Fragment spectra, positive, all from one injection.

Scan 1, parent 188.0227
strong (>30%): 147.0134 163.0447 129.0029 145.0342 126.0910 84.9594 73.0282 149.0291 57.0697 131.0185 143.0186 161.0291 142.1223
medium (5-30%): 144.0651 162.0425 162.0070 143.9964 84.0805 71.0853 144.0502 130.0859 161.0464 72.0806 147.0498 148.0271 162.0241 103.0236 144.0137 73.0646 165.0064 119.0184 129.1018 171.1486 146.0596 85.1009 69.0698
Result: Small ions: 73.0282 C3H5O2+. No formula scored well. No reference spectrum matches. RT 6.1 min.

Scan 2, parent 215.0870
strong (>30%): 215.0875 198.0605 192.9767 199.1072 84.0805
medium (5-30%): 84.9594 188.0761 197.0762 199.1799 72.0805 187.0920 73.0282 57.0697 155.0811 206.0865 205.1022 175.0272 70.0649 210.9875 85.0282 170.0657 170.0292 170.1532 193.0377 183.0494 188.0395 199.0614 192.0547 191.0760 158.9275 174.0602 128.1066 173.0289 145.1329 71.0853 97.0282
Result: Losses from the precursor: NH3 to 198.0605, H2O to 197.0762, HCN to 188.0761, CO to 187.0920. Small ions: 73.0282 C3H5O2+, 71.0853 C5H11+, 57.0697 C4H9+. No formula scored well. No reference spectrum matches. RT 6.1 min.

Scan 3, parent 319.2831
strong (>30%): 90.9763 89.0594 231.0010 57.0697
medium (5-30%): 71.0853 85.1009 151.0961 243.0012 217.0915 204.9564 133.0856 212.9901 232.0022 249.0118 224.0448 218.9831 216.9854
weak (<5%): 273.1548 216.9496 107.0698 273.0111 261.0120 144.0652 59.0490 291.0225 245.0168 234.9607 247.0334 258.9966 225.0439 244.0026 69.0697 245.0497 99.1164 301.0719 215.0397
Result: Composition C18H39O4+; not identified further. Much of the strong signal is not assigned to this ion. RT 6.0 min.

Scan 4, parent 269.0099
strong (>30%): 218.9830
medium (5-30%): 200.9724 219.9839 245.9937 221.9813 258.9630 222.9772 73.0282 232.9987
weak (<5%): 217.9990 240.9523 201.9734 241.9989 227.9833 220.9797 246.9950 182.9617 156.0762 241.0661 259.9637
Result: Likely iron adduct ion: FeC7H16NO4Cl+. RT 6.0 min.

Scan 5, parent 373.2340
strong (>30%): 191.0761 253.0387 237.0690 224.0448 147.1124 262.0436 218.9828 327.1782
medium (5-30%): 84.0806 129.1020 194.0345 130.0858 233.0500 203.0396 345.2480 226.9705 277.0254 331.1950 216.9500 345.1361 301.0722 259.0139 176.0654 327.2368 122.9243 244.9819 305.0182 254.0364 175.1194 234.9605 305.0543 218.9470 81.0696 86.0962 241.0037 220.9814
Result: Small ions: 147.1124 C6H15N2O2+, 130.0858 C6H12NO2+, 129.1020 C6H13N2O+, 86.0962 C5H12N+, 84.0806 C5H10N+, 81.0696 C6H9+. Often a marker: 84.0806 (lysine or pipecolate immonium); isomers are possible. No formula scored well. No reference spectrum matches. RT 6.0 min.

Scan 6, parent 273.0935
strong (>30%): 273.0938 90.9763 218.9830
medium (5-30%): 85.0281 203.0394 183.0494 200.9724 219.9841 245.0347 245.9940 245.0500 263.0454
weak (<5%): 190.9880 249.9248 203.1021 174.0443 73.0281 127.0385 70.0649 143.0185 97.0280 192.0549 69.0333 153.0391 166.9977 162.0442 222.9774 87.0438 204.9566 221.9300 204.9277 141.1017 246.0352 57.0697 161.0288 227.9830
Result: Small ions: 97.0280 C5H5O2+, 85.0281 C4H5O2+, 73.0281 C3H5O2+, 70.0649 C4H8N+, 69.0333 C4H5O+. No formula scored well. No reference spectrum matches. RT 6.1 min.

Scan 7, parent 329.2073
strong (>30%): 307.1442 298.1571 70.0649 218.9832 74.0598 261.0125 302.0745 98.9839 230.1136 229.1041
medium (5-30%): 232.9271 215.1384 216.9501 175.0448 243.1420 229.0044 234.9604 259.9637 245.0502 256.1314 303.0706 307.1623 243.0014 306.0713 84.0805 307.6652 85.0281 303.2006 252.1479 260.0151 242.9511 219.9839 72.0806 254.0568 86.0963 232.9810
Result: Small ions: 86.0963 C5H12N+, 85.0281 C4H5O2+, 84.0805 C5H10N+, 74.0598 C3H8NO+, 72.0806 C4H10N+, 70.0649 C4H8N+. Often a marker: 86.0963 (leucine or isoleucine immonium), 84.0805 (lysine or pipecolate immonium), 70.0649 (proline immonium); isomers are possible. No formula scored well. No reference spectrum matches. RT 6.0 min.

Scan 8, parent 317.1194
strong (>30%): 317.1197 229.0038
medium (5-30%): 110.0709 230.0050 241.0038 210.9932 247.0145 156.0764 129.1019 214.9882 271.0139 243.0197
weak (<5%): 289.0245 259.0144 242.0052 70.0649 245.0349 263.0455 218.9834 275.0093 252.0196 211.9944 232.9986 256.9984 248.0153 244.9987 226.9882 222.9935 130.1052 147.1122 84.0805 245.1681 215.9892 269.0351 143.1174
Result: Reads as metal adduct ion. RT 6.1 min.

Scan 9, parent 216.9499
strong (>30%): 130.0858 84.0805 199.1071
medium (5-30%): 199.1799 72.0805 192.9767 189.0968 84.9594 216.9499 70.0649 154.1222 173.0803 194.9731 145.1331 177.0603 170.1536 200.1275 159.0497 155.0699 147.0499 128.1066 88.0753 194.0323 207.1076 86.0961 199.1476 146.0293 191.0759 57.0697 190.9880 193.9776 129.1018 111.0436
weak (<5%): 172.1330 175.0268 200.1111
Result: No formula scored well. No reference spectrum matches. RT 6.0 min.

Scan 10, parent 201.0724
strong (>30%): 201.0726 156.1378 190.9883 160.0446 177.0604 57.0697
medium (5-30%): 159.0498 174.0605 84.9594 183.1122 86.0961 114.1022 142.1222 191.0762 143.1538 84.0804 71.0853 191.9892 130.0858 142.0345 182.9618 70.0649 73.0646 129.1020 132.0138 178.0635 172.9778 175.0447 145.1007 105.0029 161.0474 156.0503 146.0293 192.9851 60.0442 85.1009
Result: Losses from the precursor: HCN to 174.0605, CH3NO to 156.0503. Small ions: 73.0646 C4H9O+, 71.0853 C5H11+, 57.0697 C4H9+. No formula scored well. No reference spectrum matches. RT 6.0 min.

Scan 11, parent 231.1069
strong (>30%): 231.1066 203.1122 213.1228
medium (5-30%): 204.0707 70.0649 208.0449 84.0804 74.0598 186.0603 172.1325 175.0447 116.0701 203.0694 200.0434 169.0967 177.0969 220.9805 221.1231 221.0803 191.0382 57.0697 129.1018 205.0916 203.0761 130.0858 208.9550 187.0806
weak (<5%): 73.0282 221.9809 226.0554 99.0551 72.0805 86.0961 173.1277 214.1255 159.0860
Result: Losses from the precursor: CO to 203.1122, C2H4 to 203.0761, C4H8 to 175.0447. Small ions: 130.0858 C6H12NO2+, 129.1018 C6H13N2O+, 116.0701 C5H10NO2+, 99.0551 C4H7N2O+, 74.0598 C3H8NO+, 72.0805 C4H10N+, 70.0649 C4H8N+. Often a marker: 70.0649 (proline immonium); isomers are possible. No formula scored well. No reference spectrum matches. RT 6.0 min.

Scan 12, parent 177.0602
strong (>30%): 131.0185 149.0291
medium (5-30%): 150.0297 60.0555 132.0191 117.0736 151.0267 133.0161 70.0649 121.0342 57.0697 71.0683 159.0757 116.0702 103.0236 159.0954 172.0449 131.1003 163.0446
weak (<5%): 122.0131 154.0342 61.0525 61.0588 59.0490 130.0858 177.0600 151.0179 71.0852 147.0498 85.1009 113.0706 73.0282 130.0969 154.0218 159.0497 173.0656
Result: Losses from the precursor: C2H4 to 149.0291, C2H6O to 131.0185. No formula scored well. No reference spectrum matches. RT 6.0 min.

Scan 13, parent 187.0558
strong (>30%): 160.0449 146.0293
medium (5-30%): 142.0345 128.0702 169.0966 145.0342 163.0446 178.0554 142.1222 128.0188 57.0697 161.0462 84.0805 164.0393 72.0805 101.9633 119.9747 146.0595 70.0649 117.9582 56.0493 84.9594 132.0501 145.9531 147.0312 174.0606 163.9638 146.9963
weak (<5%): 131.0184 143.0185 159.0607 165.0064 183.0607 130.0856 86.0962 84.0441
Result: Losses from the precursor: HCN to 160.0449, CH3NO to 142.0345. Small ions: 57.0697 C4H9+. No formula scored well. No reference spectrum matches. RT 6.0 min.

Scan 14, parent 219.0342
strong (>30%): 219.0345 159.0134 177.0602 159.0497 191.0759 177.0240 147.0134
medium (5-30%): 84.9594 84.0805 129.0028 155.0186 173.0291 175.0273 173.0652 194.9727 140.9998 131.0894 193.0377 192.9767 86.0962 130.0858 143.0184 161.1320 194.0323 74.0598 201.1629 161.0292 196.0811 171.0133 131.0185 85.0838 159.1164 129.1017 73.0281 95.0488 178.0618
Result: Losses from the precursor: C2H2O to 177.0240, CH2O2 to 173.0291, C2H4O2 to 159.0134, CH2O2 + H2O to 155.0186. No formula scored well. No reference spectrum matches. RT 6.0 min.

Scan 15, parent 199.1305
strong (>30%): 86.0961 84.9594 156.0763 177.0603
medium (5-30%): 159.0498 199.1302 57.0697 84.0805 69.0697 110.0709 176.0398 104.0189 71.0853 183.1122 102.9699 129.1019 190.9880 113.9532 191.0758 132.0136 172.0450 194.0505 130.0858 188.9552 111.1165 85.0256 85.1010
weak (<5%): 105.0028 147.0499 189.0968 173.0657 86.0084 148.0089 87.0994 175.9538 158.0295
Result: Small ions: 156.0763 C6H10N3O2+, 130.0858 C6H12NO2+, 129.1019 C6H13N2O+, 111.1165 C8H15+, 110.0709 C5H8N3+, 85.1010 C6H13+, 71.0853 C5H11+, 57.0697 C4H9+. Often a marker: 110.0709 (histidine immonium); isomers are possible. No formula scored well. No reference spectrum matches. RT 6.1 min.

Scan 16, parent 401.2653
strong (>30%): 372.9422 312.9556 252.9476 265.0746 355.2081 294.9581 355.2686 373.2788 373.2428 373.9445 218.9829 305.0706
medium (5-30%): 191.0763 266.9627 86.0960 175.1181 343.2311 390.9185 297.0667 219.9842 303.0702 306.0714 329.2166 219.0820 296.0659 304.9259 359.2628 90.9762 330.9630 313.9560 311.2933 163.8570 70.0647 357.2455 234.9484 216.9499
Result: Small ions: 86.0960 C5H12N+, 70.0647 C4H8N+. Often a marker: 86.0960 (leucine or isoleucine immonium), 70.0647 (proline immonium); isomers are possible. No formula scored well. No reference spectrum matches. RT 6.1 min.

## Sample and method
Species: Archangium primigenium
Instrument: Orbitrap Fusion
Run details: method: Orbitrap Fusion
Data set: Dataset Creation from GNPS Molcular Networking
Tags: Archangium
